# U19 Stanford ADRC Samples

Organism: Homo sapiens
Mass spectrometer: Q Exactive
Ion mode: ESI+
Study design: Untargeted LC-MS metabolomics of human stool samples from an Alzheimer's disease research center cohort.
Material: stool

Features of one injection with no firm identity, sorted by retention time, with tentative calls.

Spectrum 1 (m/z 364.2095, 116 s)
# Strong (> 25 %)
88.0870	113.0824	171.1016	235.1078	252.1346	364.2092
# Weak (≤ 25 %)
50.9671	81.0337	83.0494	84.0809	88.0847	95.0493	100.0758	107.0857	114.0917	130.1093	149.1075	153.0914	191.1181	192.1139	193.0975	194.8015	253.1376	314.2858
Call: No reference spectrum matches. No formula scored well. By mass alone: 149.1075 C9H13N2+, 114.0917 C6H12NO+, 113.0824 C4H9N4+, 107.0857 C8H11+, 100.0758 C5H10NO+, 95.0493 C6H7O+, 88.0870 C3H10N3+, 84.0809 C5H10N+, 83.0494 C5H7O+, 81.0337 C5H5O+.

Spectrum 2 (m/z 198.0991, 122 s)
# Strong (> 25 %)
138.0778 [C5H8N5+ (loss of C2H4O2)]	156.0882 [C5H10N5O+ (loss of C2H2O)]	198.0991 [C7H12N5O2+ precursor]
# Weak (≤ 25 %)
71.0607 [C3H7N2+]	96.0557 [C4H6N3+]	139.0811	157.0916
Call: Ion C7H12N5O2+, likely [M+H]+ of C7H11N5O2; structure open.

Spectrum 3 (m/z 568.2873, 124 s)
# Strong (> 25 %)
84.0810 [C5H10N+]	140.0711 [C7H10NO2+]	164.1071 [C10H14NO+]	202.1596 [C14H20N+]	244.1332 [C15H18NO2+]	246.1344 [C11H20NO5+]	246.1496 [C15H20NO2+]	387.1921 [C21H27N2O5+]	406.2332 [C21H32N3O5+]
# Weak (≤ 25 %)
70.0656 [C4H8N+]	81.0339 [C5H5O+]	98.0968 [C6H12N+]	111.0444 [C6H7O2+]	116.0710 [C5H10NO2+]	142.0866 [C7H12NO2+]	156.1024 [C8H14NO2+]	162.0918 [C10H12NO+]	176.0921 [C7H14NO4+]	176.1079 [C11H14NO+]	192.1027 [C11H14NO2+]	194.1179 [C11H16NO2+]	200.1294 [C10H18NO3+]	200.1438 [C14H18N+]	210.1130 [C11H16NO3+]	228.1237 [C11H18NO4+]	232.1337 [C14H18NO2+]	245.1375	247.1524	327.2075 [C20H27N2O2+]	341.1866 [C20H25N2O3+]	371.1973 [C21H27N2O4+]	388.1968	485.2501 [C23H37N2O9+ (loss of C4H5NO)]	514.2565 [C27H36N3O7+ (loss of 3 H2O)]	515.2593 [C24H39N2O10+ (loss of C3H3N)]	568.2878 [C27H42N3O10+ precursor]
Call: Ion C27H42N3O10+, likely [M+H]+ of C27H41N3O10; structure open. Likely class: Carboxylic acids and derivatives.
Possible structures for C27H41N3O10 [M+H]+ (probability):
- O=C(O)C(CCc1ccccc1)NC(CCCCNCC(=O)C(O)C(O)C(O)CO)C(=O)N1CCCC1C(=O)O (in silico) 0.21
- other 0.79

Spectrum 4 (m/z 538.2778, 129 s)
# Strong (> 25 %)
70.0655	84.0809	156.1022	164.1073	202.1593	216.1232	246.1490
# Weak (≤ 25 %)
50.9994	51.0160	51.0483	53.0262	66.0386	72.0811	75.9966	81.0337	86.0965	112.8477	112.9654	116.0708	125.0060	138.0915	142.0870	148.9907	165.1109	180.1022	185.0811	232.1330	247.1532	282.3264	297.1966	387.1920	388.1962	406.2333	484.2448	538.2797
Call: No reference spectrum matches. Tentative formulas, best first: C26H40N3O9+, score 0.09. Losses from the precursor: 3 H2O to 484.2448. By mass alone: 164.1073 C10H14NO+, 156.1022 C8H14NO2+, 142.0870 C7H12NO2+, 138.0915 C8H12NO+, 116.0708 C5H10NO2+, 86.0965 C5H12N+, 84.0809 C5H10N+, 81.0337 C5H5O+, 72.0811 C4H10N+, 70.0655 C4H8N+.

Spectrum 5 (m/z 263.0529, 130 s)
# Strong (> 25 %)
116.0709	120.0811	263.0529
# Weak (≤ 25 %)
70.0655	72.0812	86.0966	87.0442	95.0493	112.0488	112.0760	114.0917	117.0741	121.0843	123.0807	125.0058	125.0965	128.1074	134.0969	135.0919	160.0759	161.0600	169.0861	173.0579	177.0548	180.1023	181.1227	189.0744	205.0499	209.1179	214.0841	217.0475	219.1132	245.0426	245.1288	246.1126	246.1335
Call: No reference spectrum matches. Tentative formulas, best first: C9H15N2O3S2+, score 0.66. The first would be C9H14N2O3S2 as [M+H]+. Assuming C9H15N2O3S2+: main product ions: 217.0475 C8H13N2OS2+, 135.0919 C8H11N2+, 120.0811 C8H10N+, 116.0709 C5H10NO2+, 95.0493 C6H7O+, 86.0966 C5H12N+, 72.0812 C4H10N+, 70.0655 C4H8N+.

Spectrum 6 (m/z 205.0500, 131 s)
# Strong (> 25 %)
104.0530	133.0651 [C9H9O+ (loss of C2O3)]	150.0585	158.0813	161.0599 [C10H9O2+ (loss of CO2)]
# Weak (≤ 25 %)
56.0500	57.0340	61.0111	81.0702	93.0701	94.0414	102.0550	105.0701 [C8H9+ (loss of C3O4)]	109.0650	111.0444	112.0759	113.0236	115.0544	123.0807	131.0496	133.0321	134.0684	141.0914	146.0602	149.0600	151.0753	159.0442 [C10H7O2+ (loss of CH2O2)]	160.0796	162.0633	169.0862	171.0556	177.0548 [C10H9O3+ (loss of CO)]	187.0393 [C11H7O3+ (loss of H2O)]	187.0968	188.0710	205.0500 [C11H9O4+ precursor]
Call: Ion C11H9O4+, likely [M+H]+ of C11H8O4; structure open.

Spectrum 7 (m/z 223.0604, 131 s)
# Strong (> 25 %)
133.0651 [C9H9O+ (loss of C2H2O4)]	136.1125	161.0599 [C10H9O2+ (loss of CH2O3)]
# Weak (≤ 25 %)
58.0656	60.0812	70.0655	73.0288	79.0545 [C6H7+]	87.0442 [C4H7O2+]	91.0543 [C7H7+]	93.0700 [C7H9+]	95.0492	105.0701 [C8H9+]	113.9639	119.0494 [C8H7O+]	121.0652 [C8H9O+]	134.0684	135.0444 [C8H7O2+ (loss of C3H4O3)]	137.1159	141.9590	149.0600	150.0917	155.9750	162.0632	163.0389 [C9H7O3+ (loss of C2H4O2)]	165.0549 [C9H9O3+ (loss of C2H2O2)]	171.0555	177.0549 [C10H9O3+ (loss of CH2O2)]	178.1230	179.1261	187.0394 [C11H7O3+ (loss of 2 H2O)]	200.9729	205.0499 [C11H9O4+ (loss of H2O)]	206.0533	206.1176
Call: Ion C11H11O5+, likely [M+H]+ of C11H10O5; structure open.

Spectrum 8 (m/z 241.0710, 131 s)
# Strong (> 25 %)
107.0494 [C7H7O+]	133.0652 [C9H9O+]	161.0599 [C10H9O2+ (loss of CH4O4)]
# Weak (≤ 25 %)
71.0495	84.0446	86.0967	94.0415	95.0492 [C6H7O+]	95.0856	99.0443 [C5H7O2+]	105.0702 [C8H9+]	107.0857	108.0527	109.0650 [C7H9O+]	119.0859	123.0807 [C8H11O+]	125.0058	127.0995	134.0685	149.0599	159.0443	162.0633	163.1119	165.0912	168.0659	177.0549 [C10H9O3+ (loss of CH2O2 + H2O)]	181.0502	182.0816	187.0396 [C11H7O3+ (loss of 3 H2O)]	195.0657 [C10H11O4+ (loss of CH2O2)]	196.1702	205.0500 [C11H9O4+ (loss of 2 H2O)]	206.0535	215.0821
Call: [M+H]+ of C11H12O6; best candidate, uncertain: Eucomic acid, O=C(O)CC(O)(Cc1ccc(O)cc1)C(=O)O. Likely class: Phenylpropanoic acids.
Possible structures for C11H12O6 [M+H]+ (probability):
- Eucomic acid, O=C(O)CC(O)(Cc1ccc(O)cc1)C(=O)O 0.60
- 2-hydroxy-2-[2-(4-hydroxyphenyl)ethyl]propanedioic acid, O=C(O)C(O)(CCc1ccc(O)cc1)C(=O)O 0.04
- O=C(O)C(Cc1ccc(O)c(CO)c1)C(=O)O 0.03
- other 0.33

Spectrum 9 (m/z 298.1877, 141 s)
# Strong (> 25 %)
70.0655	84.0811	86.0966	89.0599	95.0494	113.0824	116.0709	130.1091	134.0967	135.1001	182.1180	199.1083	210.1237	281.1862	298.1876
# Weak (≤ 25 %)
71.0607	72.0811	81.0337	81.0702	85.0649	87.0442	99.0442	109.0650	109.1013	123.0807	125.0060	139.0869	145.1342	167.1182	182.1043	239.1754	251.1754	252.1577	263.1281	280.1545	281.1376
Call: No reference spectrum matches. Tentative formulas, best first: C13H24N5O3+, score 0.37. By mass alone: 167.1182 C9H15N2O+, 145.1342 C7H17N2O+, 139.0869 C7H11N2O+, 134.0967 C9H12N+, 123.0807 C8H11O+, 113.0824 C4H9N4+, 109.1013 C8H13+, 109.0650 C7H9O+, 95.0494 C6H7O+, 89.0599 C4H9O2+, 87.0442 C4H7O2+, 86.0966 C5H12N+, 85.0649 C5H9O+, 84.0811 C5H10N+, 81.0702 C6H9+, 81.0337 C5H5O+, 72.0811 C4H10N+, 71.0607 C3H7N2+, 70.0655 C4H8N+.

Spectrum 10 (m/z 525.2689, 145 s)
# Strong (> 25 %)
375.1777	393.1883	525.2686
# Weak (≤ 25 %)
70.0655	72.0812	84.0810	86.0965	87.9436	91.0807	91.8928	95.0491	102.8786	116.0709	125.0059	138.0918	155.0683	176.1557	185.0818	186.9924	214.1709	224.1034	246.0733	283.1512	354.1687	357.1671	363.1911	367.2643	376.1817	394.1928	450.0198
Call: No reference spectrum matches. No formula scored well. By mass alone: 138.0918 C8H12NO+, 116.0709 C5H10NO2+, 86.0965 C5H12N+, 84.0810 C5H10N+, 72.0812 C4H10N+, 70.0655 C4H8N+.

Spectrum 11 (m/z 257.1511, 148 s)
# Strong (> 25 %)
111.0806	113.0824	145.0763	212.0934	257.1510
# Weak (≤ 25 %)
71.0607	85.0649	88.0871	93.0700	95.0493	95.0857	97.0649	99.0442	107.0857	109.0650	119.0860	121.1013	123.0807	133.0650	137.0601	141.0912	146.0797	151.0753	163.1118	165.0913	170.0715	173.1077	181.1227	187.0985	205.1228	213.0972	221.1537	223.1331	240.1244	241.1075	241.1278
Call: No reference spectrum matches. No formula scored well. Losses from the precursor: NH3 to 240.1244, C2H7N to 212.0934. By mass alone: 170.0715 C10H8N3+, 141.0912 C8H13O2+, 123.0807 C8H11O+, 121.1013 C9H13+, 113.0824 C4H9N4+, 111.0806 C7H11O+, 109.0650 C7H9O+, 99.0442 C5H7O2+, 97.0649 C6H9O+, 95.0857 C7H11+, 95.0493 C6H7O+, 93.0700 C7H9+, 88.0871 C3H10N3+, 85.0649 C5H9O+, 71.0607 C3H7N2+.

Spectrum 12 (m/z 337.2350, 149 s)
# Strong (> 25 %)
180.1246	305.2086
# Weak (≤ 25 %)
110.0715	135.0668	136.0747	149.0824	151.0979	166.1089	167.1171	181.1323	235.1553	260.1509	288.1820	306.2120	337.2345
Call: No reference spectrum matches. Tentative formulas, best first: C16H29N6O2+, score 0.08. Losses from the precursor: CH4O to 305.2086. By mass alone: 149.0824 C7H9N4+, 135.0668 C6H7N4+, 110.0715 C5H8N3+.

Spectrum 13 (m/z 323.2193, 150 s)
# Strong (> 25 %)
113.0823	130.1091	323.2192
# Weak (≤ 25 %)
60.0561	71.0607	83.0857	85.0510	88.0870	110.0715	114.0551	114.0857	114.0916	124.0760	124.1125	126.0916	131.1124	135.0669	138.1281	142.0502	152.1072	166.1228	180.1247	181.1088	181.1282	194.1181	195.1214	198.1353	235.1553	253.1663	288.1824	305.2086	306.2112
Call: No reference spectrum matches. Tentative formulas, best first: C15H27N6O2+, score 0.74. The first would be C15H26N6O2 as [M+H]+. Assuming C15H27N6O2+: peaks explained: 305.2086 C15H25N6O+, 253.1663 C12H21N4O2+, 198.1353 C8H16N5O+, 194.1181 C11H16NO2+, 181.1088 C8H13N4O+, 180.1247 C8H14N5+, 126.0916 C7H12NO+, 124.0760 C7H10NO+, 114.0916 C6H12NO+, 113.0823 C4H9N4+, 110.0715 C5H8N3+, 88.0870 C3H10N3+. Losses from the precursor: H2O to 305.2086.

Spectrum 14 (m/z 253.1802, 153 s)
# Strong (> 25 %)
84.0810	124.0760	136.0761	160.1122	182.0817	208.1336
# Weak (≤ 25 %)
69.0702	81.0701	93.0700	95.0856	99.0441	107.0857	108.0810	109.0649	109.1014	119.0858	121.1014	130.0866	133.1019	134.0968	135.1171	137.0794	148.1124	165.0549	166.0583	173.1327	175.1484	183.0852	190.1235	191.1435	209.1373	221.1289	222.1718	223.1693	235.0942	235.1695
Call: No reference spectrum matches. No formula scored well. Losses from the precursor: H2O to 235.1695, CH2O to 223.1693. By mass alone: 135.1171 C10H15+, 133.1019 C10H13+, 121.1014 C9H13+, 119.0858 C9H11+, 109.1014 C8H13+, 109.0649 C7H9O+, 107.0857 C8H11+, 95.0856 C7H11+, 93.0700 C7H9+, 81.0701 C6H9+, 69.0702 C5H9+.

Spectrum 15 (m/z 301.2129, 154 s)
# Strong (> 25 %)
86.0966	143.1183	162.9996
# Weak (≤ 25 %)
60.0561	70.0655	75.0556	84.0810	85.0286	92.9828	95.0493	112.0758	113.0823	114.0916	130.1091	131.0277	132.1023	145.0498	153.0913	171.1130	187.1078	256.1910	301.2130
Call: The ion is C15H29N2O4+. This scan alone may not settle the call.

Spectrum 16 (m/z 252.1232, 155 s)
# Strong (> 25 %)
136.0761 [C8H10NO+]	165.0549 [C9H9O3+ (loss of C4H9NO)]	182.0817 [C9H12NO3+ (loss of C4H6O)]	236.0379
# Weak (≤ 25 %)
59.0496 [C3H7O+]	71.0494 [C4H7O+]	81.0700 [C6H9+]	84.0809 [C5H10N+]	93.0700 [C7H9+]	95.0493 [C6H7O+]	95.0856 [C7H11+]	105.0700 [C8H9+]	107.0858 [C8H11+]	109.1014 [C8H13+]	117.0548 [C5H9O3+]	119.0858 [C9H11+]	121.1015 [C9H13+]	123.0807 [C8H11O+]	124.0760 [C7H10NO+]	133.1016 [C10H13+]	135.1171 [C10H15+]	137.0796	144.0812 [C10H10N+]	160.1122 [C11H14N+ (loss of C2H4O4)]	183.0850	190.0326	191.1435	194.0275	206.1180 [C12H16NO2+ (loss of CH2O2)]	208.1334 [C12H18NO2+ (loss of CO2)]	217.1227	223.1701	235.0948	235.1324	235.1695	252.1221 [C13H18NO4+ precursor]
Call: [M+H]+ of C13H17NO4; probably Tyr-C4:0, CCCC(=O)NC(Cc1ccc(O)cc1)C(=O)O or a near isomer. Likely class: Carboxylic acids and derivatives.
Possible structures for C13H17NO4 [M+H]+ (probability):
- Tyr-C4:0, CCCC(=O)NC(Cc1ccc(O)cc1)C(=O)O 0.26
- other 0.74
